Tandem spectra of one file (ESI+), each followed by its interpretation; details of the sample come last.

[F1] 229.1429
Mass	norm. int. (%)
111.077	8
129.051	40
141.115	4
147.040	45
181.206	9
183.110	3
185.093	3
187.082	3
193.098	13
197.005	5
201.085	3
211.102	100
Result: Tentative composition C12H21O4+. A better scan would help confirm this. Some main peaks are unassigned, so the spectrum may be mixed. Retention time: 572 s.

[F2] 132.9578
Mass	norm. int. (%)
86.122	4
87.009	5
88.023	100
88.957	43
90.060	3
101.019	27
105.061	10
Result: Reads as inorganic or metal-containing ion. A better scan would help confirm this. Retention time: 572 s.

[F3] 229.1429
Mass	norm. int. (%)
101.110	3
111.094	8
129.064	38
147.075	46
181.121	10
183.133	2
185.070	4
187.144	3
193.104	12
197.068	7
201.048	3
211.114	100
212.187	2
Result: Tentative composition C12H21O4+. A better scan would help confirm this. Some main peaks are unassigned, so the spectrum may be mixed. Retention time: 573 s.

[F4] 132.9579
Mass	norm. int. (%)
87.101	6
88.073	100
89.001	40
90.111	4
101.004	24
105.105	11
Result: Reads as inorganic or metal-containing ion. A better scan would help confirm this. Retention time: 573 s.

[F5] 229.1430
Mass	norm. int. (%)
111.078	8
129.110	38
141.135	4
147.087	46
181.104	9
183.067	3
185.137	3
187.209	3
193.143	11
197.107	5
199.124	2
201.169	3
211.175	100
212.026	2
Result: The ion is C12H21O4+. A better scan would help confirm this. Some main peaks are unassigned, so the spectrum may be mixed. Retention time: 574 s.

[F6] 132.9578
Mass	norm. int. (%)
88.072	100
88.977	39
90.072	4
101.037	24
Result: Reads as inorganic or metal-containing ion. A better scan would help confirm this. Retention time: 574 s.

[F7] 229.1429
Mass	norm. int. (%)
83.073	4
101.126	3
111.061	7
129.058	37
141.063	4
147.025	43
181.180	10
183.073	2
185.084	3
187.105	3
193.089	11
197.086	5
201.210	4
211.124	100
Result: Tentative composition C12H21O4+. A better scan would help confirm this. Some main peaks are unassigned, so the spectrum may be mixed. Retention time: 575 s.

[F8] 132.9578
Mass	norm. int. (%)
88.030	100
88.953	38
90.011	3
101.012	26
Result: Reads as inorganic or metal-containing ion. A better scan would help confirm this. Retention time: 575 s.

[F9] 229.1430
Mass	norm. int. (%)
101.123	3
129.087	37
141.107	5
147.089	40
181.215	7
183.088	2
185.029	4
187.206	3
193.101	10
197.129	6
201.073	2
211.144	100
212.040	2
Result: Tentative composition C12H21O4+. A better scan would help confirm this. Some main peaks are unassigned, so the spectrum may be mixed. Retention time: 576 s.

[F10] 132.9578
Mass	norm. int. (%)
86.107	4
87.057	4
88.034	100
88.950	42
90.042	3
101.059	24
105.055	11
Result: Reads as inorganic or metal-containing ion. A better scan would help confirm this. Retention time: 576 s.

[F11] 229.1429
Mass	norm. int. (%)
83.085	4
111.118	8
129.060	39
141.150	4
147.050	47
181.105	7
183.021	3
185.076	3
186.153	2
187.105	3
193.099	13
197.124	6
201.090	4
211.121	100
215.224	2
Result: Tentative composition C12H21O4+. A better scan would help confirm this. Some main peaks are unassigned, so the spectrum may be mixed. Retention time: 577 s.

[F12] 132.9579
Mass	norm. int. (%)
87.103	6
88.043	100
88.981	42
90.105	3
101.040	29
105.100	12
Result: Reads as inorganic or metal-containing ion. A better scan would help confirm this. Retention time: 577 s.

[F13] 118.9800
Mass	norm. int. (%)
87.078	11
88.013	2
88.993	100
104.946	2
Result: Reads as inorganic or metal-containing ion. A better scan would help confirm this. Retention time: 578 s.

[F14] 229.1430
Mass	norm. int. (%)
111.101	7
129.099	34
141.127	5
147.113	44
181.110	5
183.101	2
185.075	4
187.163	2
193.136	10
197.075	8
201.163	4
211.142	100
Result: Tentative composition C12H21O4+. A better scan would help confirm this. Some main peaks are unassigned, so the spectrum may be mixed. Retention time: 578 s.

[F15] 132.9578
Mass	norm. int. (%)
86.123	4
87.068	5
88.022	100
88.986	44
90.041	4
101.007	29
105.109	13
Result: Reads as inorganic or metal-containing ion. A better scan would help confirm this. Retention time: 578 s.

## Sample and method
MS platform: LTQ Orbitrap Velos (Thermo Scientific)
Run type: pooled QC
Data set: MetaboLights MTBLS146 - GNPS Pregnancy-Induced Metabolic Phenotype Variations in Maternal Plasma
Keywords: Homo sapiens
